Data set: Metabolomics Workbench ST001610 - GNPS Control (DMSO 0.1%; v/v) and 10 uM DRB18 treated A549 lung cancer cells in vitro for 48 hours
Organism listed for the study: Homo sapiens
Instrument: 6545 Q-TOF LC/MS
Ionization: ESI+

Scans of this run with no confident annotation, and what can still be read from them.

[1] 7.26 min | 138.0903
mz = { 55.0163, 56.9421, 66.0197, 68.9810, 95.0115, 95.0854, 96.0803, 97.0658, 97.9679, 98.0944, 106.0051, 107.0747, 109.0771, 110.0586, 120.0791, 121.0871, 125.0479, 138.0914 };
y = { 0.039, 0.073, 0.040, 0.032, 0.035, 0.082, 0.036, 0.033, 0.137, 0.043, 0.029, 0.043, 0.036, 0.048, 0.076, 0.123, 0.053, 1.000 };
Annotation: Likely formula C8H11NO ([M+H]+, ion C8H12NO+).

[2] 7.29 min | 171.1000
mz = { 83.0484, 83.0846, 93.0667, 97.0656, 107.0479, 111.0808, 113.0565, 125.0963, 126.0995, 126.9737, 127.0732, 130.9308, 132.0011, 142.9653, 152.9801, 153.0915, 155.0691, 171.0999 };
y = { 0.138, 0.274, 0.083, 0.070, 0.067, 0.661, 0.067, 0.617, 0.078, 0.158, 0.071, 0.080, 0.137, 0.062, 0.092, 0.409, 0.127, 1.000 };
ion = ["C5H7O+ (loss of C4H8O2)", "C6H11+ (loss of C3H4O3)", "", "C6H9O+ (loss of C3H6O2)", "C7H7O+ (loss of C2H8O2)", "C7H11O+ (loss of C2H4O2)", "", "C8H13O+ (loss of CH2O2)", "", "", "", "", "", "", "", "C9H13O2+ (loss of H2O)", "C8H11O3+ (loss of CH4)", "precursor"]
Annotation: Likely formula C9H14O3 ([M+H]+, ion C9H15O3+).

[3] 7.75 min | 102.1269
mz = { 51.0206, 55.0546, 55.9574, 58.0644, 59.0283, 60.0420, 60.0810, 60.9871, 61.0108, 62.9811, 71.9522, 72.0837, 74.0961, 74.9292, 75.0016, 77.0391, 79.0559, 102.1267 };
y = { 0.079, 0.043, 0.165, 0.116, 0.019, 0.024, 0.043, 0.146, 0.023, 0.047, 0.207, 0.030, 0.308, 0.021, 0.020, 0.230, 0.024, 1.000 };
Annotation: Likely formula C6H15N ([M+H]+, ion C6H16N+).

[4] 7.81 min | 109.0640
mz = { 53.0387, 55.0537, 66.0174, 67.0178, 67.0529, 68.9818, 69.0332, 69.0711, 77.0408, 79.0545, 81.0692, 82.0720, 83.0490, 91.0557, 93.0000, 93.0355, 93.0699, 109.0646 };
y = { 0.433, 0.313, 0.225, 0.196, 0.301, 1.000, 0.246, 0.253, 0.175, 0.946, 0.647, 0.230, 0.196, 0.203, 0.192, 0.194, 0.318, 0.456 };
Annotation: Mass differences fit CO to 81.0692, CH2O to 79.0545, C2H2O to 67.0529, C3H6 to 67.0178. By mass alone: 93.0699 C7H9+, 81.0692 C6H9+, 79.0545 C6H7+, 55.0537 C4H7+, 53.0387 C4H5+. Formula: undetermined. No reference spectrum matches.

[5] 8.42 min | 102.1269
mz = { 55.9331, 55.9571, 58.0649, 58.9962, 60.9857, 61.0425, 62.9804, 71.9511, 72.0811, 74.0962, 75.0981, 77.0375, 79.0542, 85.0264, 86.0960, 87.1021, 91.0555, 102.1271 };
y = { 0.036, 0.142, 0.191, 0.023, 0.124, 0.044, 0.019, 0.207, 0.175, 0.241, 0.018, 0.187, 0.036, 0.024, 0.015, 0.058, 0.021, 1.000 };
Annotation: Likely formula C6H15N ([M+H]+, ion C6H16N+).

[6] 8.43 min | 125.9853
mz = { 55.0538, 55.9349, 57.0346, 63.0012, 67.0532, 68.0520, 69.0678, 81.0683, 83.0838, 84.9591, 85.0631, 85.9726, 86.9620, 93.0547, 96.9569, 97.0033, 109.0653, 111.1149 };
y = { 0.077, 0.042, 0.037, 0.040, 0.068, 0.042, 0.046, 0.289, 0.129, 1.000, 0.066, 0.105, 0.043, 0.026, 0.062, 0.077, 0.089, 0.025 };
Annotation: Formula: undetermined. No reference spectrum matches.

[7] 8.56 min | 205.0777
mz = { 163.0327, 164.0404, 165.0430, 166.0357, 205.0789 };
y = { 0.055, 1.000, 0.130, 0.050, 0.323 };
ion = ["C8H7N2S+ (loss of C3H6)", "C8H8N2S+•", "", "", "precursor"]
Annotation: Likely formula C11H12N2S ([M+H]+, ion C11H13N2S+).
Possible structures for C11H12N2S [M+H]+ (probability): 1-methyl-2-prop-2-enylsulfanylbenzimidazole, C=CCSc1nc2ccccc2n1C 0.21; none of these 0.79

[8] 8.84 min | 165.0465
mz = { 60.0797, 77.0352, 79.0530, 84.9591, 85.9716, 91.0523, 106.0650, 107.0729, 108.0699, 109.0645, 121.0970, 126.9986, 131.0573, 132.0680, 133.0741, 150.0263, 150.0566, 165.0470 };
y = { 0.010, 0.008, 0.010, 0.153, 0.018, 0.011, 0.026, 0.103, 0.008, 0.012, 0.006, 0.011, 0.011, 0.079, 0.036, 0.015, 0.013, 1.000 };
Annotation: Likely formula C8H8N2S ([M+H]+, ion C8H9N2S+).

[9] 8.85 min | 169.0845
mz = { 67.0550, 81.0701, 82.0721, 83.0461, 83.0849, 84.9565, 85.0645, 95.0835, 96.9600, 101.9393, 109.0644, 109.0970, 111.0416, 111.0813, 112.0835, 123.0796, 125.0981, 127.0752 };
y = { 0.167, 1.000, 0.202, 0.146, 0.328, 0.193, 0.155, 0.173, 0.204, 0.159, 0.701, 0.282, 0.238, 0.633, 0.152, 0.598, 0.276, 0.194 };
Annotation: Likely formula C9H12O3 ([M+H]+, ion C9H13O3+).

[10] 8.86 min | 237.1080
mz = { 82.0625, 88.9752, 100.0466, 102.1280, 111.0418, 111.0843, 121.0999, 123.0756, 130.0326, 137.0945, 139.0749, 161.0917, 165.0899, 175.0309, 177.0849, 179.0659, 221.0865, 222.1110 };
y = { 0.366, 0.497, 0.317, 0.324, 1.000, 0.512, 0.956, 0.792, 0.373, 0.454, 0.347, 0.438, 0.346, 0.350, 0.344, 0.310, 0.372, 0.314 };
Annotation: Ion formula probably C11H18NaO4+. The call may need more than this one scan. Much of the strong signal is not assigned to this ion.

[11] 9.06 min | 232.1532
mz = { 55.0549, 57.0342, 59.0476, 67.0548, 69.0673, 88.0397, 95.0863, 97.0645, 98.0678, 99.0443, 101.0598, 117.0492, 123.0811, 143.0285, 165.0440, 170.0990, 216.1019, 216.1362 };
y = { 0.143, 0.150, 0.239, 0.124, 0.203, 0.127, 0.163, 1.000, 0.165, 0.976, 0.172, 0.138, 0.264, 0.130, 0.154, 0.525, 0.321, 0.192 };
ion = ["C4H7+", "C3H5O+", "", "C5H7+", "", "", "C7H11+", "C6H9O+", "", "C5H7O2+", "C5H9O2+", "", "C8H11O+", "", "", "", "", ""]
Annotation: Ion formula probably C11H22NO4+.

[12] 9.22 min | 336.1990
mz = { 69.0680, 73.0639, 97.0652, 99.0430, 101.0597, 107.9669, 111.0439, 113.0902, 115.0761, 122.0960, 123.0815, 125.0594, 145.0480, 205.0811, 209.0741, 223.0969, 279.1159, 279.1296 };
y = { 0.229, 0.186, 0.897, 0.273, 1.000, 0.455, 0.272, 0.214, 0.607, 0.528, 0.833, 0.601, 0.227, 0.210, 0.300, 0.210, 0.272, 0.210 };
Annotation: Ion formula probably C15H30NO7+. The call may need more than this one scan.

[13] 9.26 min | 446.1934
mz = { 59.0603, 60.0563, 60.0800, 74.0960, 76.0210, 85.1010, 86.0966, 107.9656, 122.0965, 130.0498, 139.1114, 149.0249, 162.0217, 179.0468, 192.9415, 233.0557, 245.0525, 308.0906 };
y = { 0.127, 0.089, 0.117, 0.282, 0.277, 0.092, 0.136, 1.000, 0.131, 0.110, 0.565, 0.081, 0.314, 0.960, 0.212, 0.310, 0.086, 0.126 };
ion = ["C2H7N2+", "", "C3H10N+", "C4H12N+", "C2H6NS+", "C6H13+", "C5H12N+", "", "C8H12N+", "C5H8NO3+", "C9H15O+", "", "C5H8NO3S+", "", "", "C11H9N2O4+", "", "C10H18N3O6S+"]
Annotation: Ion formula probably C19H32N3O7S+. Likely class: Carboxylic acids and derivatives.

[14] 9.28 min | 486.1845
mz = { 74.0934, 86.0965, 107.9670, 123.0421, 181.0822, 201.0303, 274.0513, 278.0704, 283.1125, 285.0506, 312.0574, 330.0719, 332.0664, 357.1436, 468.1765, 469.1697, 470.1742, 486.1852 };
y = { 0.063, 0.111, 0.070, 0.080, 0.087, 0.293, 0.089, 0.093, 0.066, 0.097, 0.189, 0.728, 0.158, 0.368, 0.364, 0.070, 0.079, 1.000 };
ion = ["", "C5H12N+", "", "", "", "", "C8H13NNaO8+", "", "", "C9H14N2NaO5S+", "", "C10H17N3NaO6S+", "C12H16N2O7S+•", "C14H26N2NaO5S+", "C19H31N3NaO7S+ (loss of H2O)", "", "", "precursor"]
Annotation: Ion formula probably C19H33N3NaO8S+.
Possible structures for C19H33N3O8S [M+Na]+ (probability): GSHNA, CCCCCC1OC(O)CC1SCC(NC(=O)CCC(N)C(=O)O)C(=O)NCC(=O)O 0.14; 4-hydroxynonenal glutathione, CCCCCC(O)C(CC=O)SCC(NC(=O)CCC(N)C(=O)O)C(=O)NCC(=O)O 0.10; CCCCCC(O)C=CC(O)NC(CCC(=O)NC(CS)C(=O)NCC(=O)O)C(=O)O 0.03; none of these 0.73

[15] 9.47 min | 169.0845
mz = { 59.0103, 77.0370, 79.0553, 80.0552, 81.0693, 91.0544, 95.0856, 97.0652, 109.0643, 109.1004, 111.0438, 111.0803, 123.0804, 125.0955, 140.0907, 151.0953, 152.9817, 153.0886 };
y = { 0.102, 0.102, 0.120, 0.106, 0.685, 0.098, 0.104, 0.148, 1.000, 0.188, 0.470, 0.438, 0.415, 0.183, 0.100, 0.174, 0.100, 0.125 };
ion = ["", "", "", "", "C6H9+ (loss of C3H4O3)", "C7H7+ (loss of C2H6O3)", "C7H11+ (loss of C2H2O3)", "C6H9O+ (loss of C3H4O2)", "C7H9O+ (loss of C2H4O2)", "", "C6H7O2+ (loss of C3H6O)", "C7H11O+ (loss of C2H2O2)", "C8H11O+ (loss of CH2O2)", "C8H13O+ (loss of CO2)", "", "", "", ""]
Annotation: Likely formula C9H12O3 ([M+H]+, ion C9H13O3+).

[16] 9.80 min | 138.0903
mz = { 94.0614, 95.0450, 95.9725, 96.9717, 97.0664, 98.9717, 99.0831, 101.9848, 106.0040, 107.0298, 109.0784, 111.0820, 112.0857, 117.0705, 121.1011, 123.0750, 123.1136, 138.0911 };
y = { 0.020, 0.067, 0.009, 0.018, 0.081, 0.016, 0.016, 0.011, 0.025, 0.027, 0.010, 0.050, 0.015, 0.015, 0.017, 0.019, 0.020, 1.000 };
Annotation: Ion formula probably C8H12NO+.

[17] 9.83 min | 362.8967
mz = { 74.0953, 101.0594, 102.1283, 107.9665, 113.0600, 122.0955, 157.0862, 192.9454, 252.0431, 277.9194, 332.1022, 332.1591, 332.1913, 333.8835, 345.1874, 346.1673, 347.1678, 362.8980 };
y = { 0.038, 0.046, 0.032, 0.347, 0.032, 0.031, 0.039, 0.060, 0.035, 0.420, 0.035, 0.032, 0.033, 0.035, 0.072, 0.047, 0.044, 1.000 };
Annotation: By mass alone: 157.0862 C8H13O3+, 122.0955 C8H12N+, 113.0600 C6H9O2+, 102.1283 C6H16N+, 74.0953 C4H12N+. Formula: undetermined. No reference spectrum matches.

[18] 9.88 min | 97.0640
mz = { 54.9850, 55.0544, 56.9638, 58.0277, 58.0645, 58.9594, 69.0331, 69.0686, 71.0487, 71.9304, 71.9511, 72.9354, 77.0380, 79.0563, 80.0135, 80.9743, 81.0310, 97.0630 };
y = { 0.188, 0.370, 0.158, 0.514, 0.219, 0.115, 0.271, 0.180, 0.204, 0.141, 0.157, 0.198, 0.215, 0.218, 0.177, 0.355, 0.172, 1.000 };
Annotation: Composition C6H9O+; not identified further. Possibly formed in the source. Much of the strong signal is not assigned to this ion.

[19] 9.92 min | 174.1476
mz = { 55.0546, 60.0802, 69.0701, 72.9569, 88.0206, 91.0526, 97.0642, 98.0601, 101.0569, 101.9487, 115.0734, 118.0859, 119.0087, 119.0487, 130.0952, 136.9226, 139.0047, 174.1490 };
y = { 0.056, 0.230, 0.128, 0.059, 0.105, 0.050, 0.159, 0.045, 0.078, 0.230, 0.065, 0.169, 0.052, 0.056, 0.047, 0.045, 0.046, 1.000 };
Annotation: Composition C9H20NO2+; not identified further.

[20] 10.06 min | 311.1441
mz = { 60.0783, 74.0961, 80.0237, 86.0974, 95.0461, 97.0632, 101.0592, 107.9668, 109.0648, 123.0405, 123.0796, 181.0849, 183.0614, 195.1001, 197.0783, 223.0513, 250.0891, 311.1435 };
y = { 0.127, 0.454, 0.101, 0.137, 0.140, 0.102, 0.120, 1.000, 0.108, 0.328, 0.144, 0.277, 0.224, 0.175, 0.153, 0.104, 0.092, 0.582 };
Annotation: By mass alone: 109.0648 C7H9O+, 80.0237 C3H2N3+, 74.0961 C4H12N+. Formula: undetermined. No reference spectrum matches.

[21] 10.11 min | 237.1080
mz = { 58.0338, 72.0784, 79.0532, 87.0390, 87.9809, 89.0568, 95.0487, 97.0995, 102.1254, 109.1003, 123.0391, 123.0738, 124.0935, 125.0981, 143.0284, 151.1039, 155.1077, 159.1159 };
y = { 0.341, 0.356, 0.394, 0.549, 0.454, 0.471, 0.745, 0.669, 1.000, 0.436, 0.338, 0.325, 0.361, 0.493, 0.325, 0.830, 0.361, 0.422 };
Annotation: Ion formula probably C11H18NaO4+. The call may need more than this one scan. Much of the strong signal is not assigned to this ion.

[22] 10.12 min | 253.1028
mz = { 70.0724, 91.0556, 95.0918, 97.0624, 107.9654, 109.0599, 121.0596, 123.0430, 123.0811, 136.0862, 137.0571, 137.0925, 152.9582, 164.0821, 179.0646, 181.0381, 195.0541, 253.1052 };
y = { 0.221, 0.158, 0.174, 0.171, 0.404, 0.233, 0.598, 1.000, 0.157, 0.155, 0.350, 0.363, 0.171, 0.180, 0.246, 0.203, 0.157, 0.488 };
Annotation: Ion formula probably C11H18NaO5+. The call may need more than this one scan.

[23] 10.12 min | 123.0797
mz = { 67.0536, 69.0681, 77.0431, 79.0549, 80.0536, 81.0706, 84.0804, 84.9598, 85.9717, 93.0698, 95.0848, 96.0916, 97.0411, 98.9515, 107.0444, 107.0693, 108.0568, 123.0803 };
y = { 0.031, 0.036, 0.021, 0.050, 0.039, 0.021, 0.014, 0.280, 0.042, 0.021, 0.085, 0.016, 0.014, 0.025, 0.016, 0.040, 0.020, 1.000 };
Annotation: Composition C8H11O+; not identified further.

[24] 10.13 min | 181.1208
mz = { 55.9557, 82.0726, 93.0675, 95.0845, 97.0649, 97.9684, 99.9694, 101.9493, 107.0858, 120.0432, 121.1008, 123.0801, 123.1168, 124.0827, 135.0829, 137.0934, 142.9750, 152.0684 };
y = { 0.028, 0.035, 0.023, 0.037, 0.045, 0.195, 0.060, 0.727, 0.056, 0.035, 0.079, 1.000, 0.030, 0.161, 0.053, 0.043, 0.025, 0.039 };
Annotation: By mass alone: 121.1008 C9H13+, 107.0858 C8H11+. Formula: undetermined. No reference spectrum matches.

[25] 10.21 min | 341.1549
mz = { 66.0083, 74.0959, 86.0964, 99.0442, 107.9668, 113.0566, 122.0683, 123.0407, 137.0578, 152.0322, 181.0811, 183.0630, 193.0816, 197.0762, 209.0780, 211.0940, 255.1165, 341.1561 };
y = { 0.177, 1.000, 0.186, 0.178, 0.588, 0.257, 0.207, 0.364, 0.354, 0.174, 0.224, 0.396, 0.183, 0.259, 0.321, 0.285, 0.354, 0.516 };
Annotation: By mass alone: 99.0442 C5H7O2+, 86.0964 C5H12N+, 74.0959 C4H12N+. Often a marker: 86.0964 (leucine or isoleucine immonium); isomers are possible. Formula: undetermined. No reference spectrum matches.
